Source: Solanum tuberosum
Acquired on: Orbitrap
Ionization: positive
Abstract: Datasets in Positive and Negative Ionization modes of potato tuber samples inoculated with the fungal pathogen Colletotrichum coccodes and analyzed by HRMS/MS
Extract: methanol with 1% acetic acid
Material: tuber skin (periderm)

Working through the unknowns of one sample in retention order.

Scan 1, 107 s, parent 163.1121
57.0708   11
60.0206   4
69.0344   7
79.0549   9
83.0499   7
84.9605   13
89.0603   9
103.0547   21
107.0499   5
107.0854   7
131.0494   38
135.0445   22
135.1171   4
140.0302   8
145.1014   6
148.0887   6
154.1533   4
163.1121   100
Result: Ion formula probably C11H15O+.

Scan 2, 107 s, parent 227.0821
51.9493   1
84.9606   5
90.9776   8
121.1017   2
137.1065   1
163.0021   3
167.0603   9 C11H7N2+ loss of C2H4O2
177.0075   2
185.0714   100 C11H9N2O+ loss of C2H2O
203.9387   2
213.0664   41 C12H9N2O2+ loss of CH2
215.0942   3
227.0820   72 C13H11N2O2+ precursor
Result: [M+H]+ of C13H10N2O2; best candidate, uncertain: methyl 9H-pyrido[3,4-b]indole-3-carboxylate, COC(=O)c1cc2c(cn1)[nH]c1ccccc12. Confidence 0.63.
Candidates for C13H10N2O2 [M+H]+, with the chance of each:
- 0.63 methyl 9H-pyrido[3,4-b]indole-3-carboxylate, COC(=O)c1cc2c(cn1)[nH]c1ccccc12
- 0.12 COC(=O)c1nccc2c1[nH]c1ccccc12
- 0.25 something else

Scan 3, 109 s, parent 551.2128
71.0500   9 C4H7O+
85.0292   19 C4H5O2+
101.9973   5
129.0698   5 C10H9+
131.0491   6 C9H7O+
137.0595   26 C8H9O2+
149.0597   9 C9H9O2+
157.0650   14 C11H9O+
163.0765   5 C10H11O2+
167.0707   49 C9H11O3+
177.0541   26 C10H9O3+
181.0500   17 C9H9O4+
189.0912   12 C12H13O2+
217.0859   10 C13H13O3+
258.8434   6
279.1039   6 C18H15O3+
321.1117   6
371.1488   100 C21H23O6+
551.2191   16 C27H35O12+ precursor
Result: Likely formula C27H34O12 ([M+H]+, ion C27H35O12+). Confidence 0.82.
Candidates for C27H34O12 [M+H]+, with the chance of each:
- 0.06 COc1cc(CC2COC(=O)C2Cc2cc(OC)c(O)c(OC)c2)ccc1OC1OC(CO)C(O)C(O)C1O (in silico)
- 0.04 COc1cc(CC2COC(=O)C2Cc2cc(OC)c(OC3OC(CO)C(O)C(O)C3O)c(OC)c2)ccc1O (in silico)
- 0.90 something else

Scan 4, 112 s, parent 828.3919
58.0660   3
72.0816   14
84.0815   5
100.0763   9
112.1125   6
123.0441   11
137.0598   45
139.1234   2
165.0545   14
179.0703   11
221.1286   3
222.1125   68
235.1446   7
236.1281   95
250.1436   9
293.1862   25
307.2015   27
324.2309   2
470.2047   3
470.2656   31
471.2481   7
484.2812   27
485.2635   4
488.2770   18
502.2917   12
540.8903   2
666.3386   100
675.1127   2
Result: Losses from the precursor: C6H10O5 to 666.3386. Small ions: 112.1125 C7H14N+, 84.0815 C5H10N+, 72.0816 C4H10N+.

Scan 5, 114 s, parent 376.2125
56.0504   9 C3H6N+
74.0609   26 C3H8NO+
107.0497   9 C7H7O+
111.1333   4
129.8553   3
135.0807   100 C9H11O+
140.0352   3
161.0971   6 C11H13O+
173.0967   15 C12H13O+
209.1176   40 C12H17O3+ (*C(C)(C)c1ccc(OCC(O)CO)cc1)
376.2124   87 C21H30NO5+ precursor
Result: [M+H]+ of C21H29NO5, probably CC(C)(c1ccc(OCC(O)CN)cc1)c1ccc(OCC(O)CO)cc1. Likely class: Benzene and substituted derivatives. Confidence 0.82.
Candidates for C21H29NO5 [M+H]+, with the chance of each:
- 0.82 CC(C)(c1ccc(OCC(O)CN)cc1)c1ccc(OCC(O)CO)cc1
- 0.18 something else

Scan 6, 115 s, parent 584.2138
50.0158   2
71.9434   2
91.0550   8 C7H7+
96.0801   3
117.0336   3
119.0496   24 C8H7O+
131.0493   3
135.0444   2
145.0284   7 C9H5O2+
147.0443   32 C9H7O2+
149.0603   4
162.0322   3
169.9479   2
175.0393   59 C10H7O3+
175.1810   2
177.0551   16 C10H9O3+
179.0705   8 C10H11O3+
205.0498   100 C11H9O4+
207.0655   79 C11H11O4+
209.0809   3
355.1178   3
367.1150   3
386.1223   6
413.8489   2
466.5419   3
498.8102   3
523.1722   3
580.5034   3
Result: Likely formula C30H30O11 ([M+NH4]+, ion C30H34NO11+). Confidence 0.73.
Candidates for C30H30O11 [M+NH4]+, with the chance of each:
- 0.17 COc1cc(C(Oc2ccc(C=CC(=O)O)cc2)C(CO)Oc2c(OC)cc(C=CC(=O)O)cc2OC)ccc1O (in silico)
- 0.83 something else

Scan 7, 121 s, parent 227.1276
62.9583   4
84.9604   8
89.0604   28 C4H9O2+ (*CCOCCO)
90.9772   14
91.0548   7 C7H7+
93.0706   32 C7H9+
95.0499   11 C6H7O+ (*Oc1ccccc1)
103.0544   9 C8H7+
121.0650   100 C8H9O+ (*CCOc1ccccc1)
165.0908   18 C10H13O2+ (*CCOCCOc1ccccc1)
Result: [M+H]+ of C12H18O4, probably 2-[2-(2-phenoxyethoxy)ethoxy]ethanol, OCCOCCOCCOc1ccccc1. Likely class: Phenol ethers. Confidence 0.75.
Candidates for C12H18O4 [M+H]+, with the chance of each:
- 0.75 2-[2-(2-phenoxyethoxy)ethoxy]ethanol, OCCOCCOCCOc1ccccc1
- 0.25 something else

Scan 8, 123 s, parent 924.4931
71.0498   18 C4H7O+
84.0813   6 C5H10N+
85.0289   35 C4H5O2+
109.1013   4 C8H13+
112.1122   5 C7H14N+
114.0912   10 C6H12NO+
126.0913   7 C7H12NO+
129.0544   9 C6H9O3+
253.2486   4
410.3031   10
428.3120   19
452.3155   15 C29H42NO3+
470.3256   100
521.5416   4
570.5493   4
598.4153   4
632.3732   15
711.9302   4
778.4293   11
794.6088   4
924.4922   5 C47H74NO17+ precursor
Result: Ion formula probably C47H74NO17+. Confidence 0.60.

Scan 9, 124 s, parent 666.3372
72.0813   12 C4H10N+
77.0632   6
78.0863   6
100.1315   6
123.0444   10 C7H7O2+
137.0595   38 C8H9O2+
165.0545   10 C9H9O3+
179.0701   9 C10H11O3+
213.0872   7 C9H13N2O4+
218.2397   6
222.1115   52
235.1435   9 C13H19N2O2+
236.1274   100 C13H18NO3+
287.9647   6
293.1856   15 C16H25N2O3+
307.2009   26 C17H27N2O3+
470.2653   31 C26H36N3O5+
471.2509   10 C26H35N2O6+
484.2784   15 C34H34N3+
488.2720   15 C33H34N3O+
666.3384   76 C36H48N3O9+ precursor
Result: Likely formula C36H47N3O9 ([M+H]+, ion C36H48N3O9+). Likely class: Phenols. Confidence 0.82.
Candidates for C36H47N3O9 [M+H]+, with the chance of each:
- 0.08 COc1cc(CCC(=O)NCCCCN(CCCNC(=O)CCc2ccc(O)c(OC)c2)C(=O)CCc2ccc(O)c(O)c2)ccc1O (in silico)
- 0.03 COc1cc(CCC(=O)NCCCN(CCCCNC(=O)CCc2ccc(O)c(O)c2)C(=O)CCc2ccc(O)c(OC)c2)ccc1O (in silico)
- 0.89 something else

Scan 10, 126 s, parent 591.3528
57.9959   5
81.0705   10 C6H9+
81.9284   5
85.0290   17 C4H5O2+
97.0290   7 C5H5O2+
99.0446   7 C5H7O2+
107.0858   9 C8H11+
108.0700   5
125.0963   16 C8H13O+
133.1009   7 C10H13+
143.0864   7 C11H11+
145.1016   6 C11H13+
157.1003   10
159.1171   6 C12H15+
176.8634   5
197.1338   5 C15H17+
211.1484   5 C16H19+
373.3175   5
397.7288   6
411.2916   7 C27H39O3+
429.2980   21
573.3396   19
581.2449   5
591.3516   100 C33H51O9+ precursor
Result: Ion formula probably C33H51O9+. Confidence 0.83.

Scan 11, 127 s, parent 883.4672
69.0344   3
69.0707   4 C5H9+
71.0499   46 C4H7O+
73.0292   4 C3H5O2+
75.0448   3
79.0549   3
81.0706   6 C6H9+
83.0498   8 C5H7O+
85.0290   79 C4H5O2+
85.0654   5 C5H9O+
105.0703   4 C8H9+
107.0861   5 C8H11+
109.1016   3
111.0445   5 C6H7O2+
125.0961   15 C8H13O+
129.0547   19 C6H9O3+
131.0854   3
145.1010   4 C11H13+
147.1169   4 C11H15+
157.1015   3 C12H13+
211.1486   3
267.1746   3 C19H23O+
295.2069   4 C21H27O+
393.2814   6 C27H37O2+
411.2881   9 C27H39O3+
429.3023   3 C27H41O4+
865.4585   8 C45H69O16+ loss of H2O
883.4674   100 C45H71O17+ precursor
Result: Ion formula probably C45H71O17+. Another ion of the same compound would help confirm this. Confidence 0.63.

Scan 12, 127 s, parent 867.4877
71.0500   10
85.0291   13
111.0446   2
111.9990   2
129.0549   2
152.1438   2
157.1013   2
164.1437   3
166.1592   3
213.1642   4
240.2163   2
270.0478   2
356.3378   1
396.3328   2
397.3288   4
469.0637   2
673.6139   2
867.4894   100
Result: Small ions: 166.1592 C11H20N+, 164.1437 C11H18N+, 157.1013 C12H13+, 152.1438 C10H18N+, 85.0291 C4H5O2+, 71.0500 C4H7O+.

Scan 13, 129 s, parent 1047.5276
81.0341   5 C5H5O+
81.0705   6 C6H9+
83.0497   5 C5H7O+
85.0290   100 C4H5O2+
91.0393   6 C3H7O3+
97.0287   13 C5H5O2+
109.0649   8 C7H9O+
109.1015   8 C8H13+
111.0446   5 C6H7O2+
115.0754   5 C6H11O2+
121.1012   7 C9H13+
127.0395   8 C6H7O3+
129.0547   34 C6H9O3+
133.1010   5 C10H13+
135.1167   5 C10H15+
145.0496   7 C6H9O4+
147.0650   12 C6H11O4+
147.1163   7 C11H15+
157.1013   19 C12H13+
159.1165   9 C12H15+
167.1062   5 C10H15O2+
253.1949   36 C19H25+
271.2051   29 C19H27O+
397.3095   8 C27H41O2+
415.3195   25 C27H43O3+
723.4239   7
885.4745   8 C41H73O20+
1047.5321   24 C51H83O22+ precursor
Result: Likely formula C51H84O23 ([M+H-H2O]+, ion C51H83O22+). Likely class: Steroids and steroid derivatives. Confidence 0.93.
Candidates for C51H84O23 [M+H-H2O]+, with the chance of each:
- 0.07 CC(CCC1(O)OC2CC3C4CC=C5CC(OC6OC(COC7OC(CO)C(O)C(O)C7O)C(O)C(O)C6OC6OC(C)C(O)C(O)C6O)CCC5(C)C4CCC3(C)C2C1C)COC1OC(CO)C(O)C(O)C1O
- 0.04 Protodeltonin, CC(CCC1(O)OC2CC3C4CC=C5CC(OC6OC(CO)C(OC7OC(CO)C(O)C(O)C7O)C(O)C6OC6OC(C)C(O)C(O)C6O)CCC5(C)C4CCC3(C)C2C1C)COC1OC(CO)C(O)C(O)C1O
- 0.89 something else

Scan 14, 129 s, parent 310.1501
57.0343   7 C3H5O+
69.0342   5 C4H5O+
71.0499   30 C4H7O+
72.0531   4
73.0291   4 C3H5O2+
75.0447   11 C3H7O2+
83.0497   14 C5H7O+
85.0290   100 C4H5O2+
86.0323   17
95.0494   3
99.0444   4
109.0286   3
111.0443   17 C6H7O2+
113.0598   5 C6H9O2+
127.0392   4
129.0546   34 C6H9O3+
130.0581   6
147.0651   14 C6H11O4+
148.0682   4
153.0545   14 C8H9O3+
171.0654   8
201.0756   5 C9H13O5+
213.0762   4 C10H13O5+ loss of C2H11NO3
239.0909   13 C12H15O5+ loss of H9NO3
257.1022   7 C12H17O6+ loss of 2 H2O + NH3
275.1120   15 C12H19O7+ loss of H2O + NH3
292.2263   7
293.1227   39 C12H21O8+ loss of NH3
Result: Ion formula probably C12H24NO8+. Another ion of the same compound would help confirm this. Confidence 0.77.

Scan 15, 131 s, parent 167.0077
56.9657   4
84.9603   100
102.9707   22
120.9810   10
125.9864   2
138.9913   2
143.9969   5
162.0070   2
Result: Reads as inorganic or metal-containing ion. Confidence 0.80.

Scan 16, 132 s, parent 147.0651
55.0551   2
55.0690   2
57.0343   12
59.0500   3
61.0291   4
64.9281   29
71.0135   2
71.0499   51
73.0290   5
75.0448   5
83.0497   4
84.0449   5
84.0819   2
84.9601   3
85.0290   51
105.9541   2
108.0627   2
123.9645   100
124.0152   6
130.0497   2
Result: The ion is C6H11O4+. Much of the strong signal is not assigned to this ion.

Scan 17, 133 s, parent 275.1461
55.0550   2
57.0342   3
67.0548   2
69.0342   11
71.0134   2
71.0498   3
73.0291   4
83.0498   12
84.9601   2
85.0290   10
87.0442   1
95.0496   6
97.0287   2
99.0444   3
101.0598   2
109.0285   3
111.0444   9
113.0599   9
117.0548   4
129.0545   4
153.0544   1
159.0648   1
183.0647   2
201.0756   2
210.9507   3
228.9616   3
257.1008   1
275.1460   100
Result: Small ions: 73.0291 C3H5O2+, 71.0134 C3H3O2+, 69.0342 C4H5O+, 67.0548 C5H7+, 57.0342 C3H5O+, 55.0550 C4H7+.

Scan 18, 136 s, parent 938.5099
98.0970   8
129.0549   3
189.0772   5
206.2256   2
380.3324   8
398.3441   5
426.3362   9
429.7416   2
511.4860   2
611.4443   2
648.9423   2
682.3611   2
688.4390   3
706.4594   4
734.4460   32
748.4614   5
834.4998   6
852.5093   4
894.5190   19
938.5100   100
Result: Losses from the precursor: CO2 to 894.5190, C3H2O3 to 852.5093. Small ions: 98.0970 C6H12N+.

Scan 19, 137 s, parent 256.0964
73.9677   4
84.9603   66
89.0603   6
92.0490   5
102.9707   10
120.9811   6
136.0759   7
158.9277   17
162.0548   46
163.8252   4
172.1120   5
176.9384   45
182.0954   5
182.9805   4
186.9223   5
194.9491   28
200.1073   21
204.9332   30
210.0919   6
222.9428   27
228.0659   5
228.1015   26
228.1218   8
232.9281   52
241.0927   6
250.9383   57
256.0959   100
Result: Reads as inorganic or metal-containing ion. Confidence 0.80.
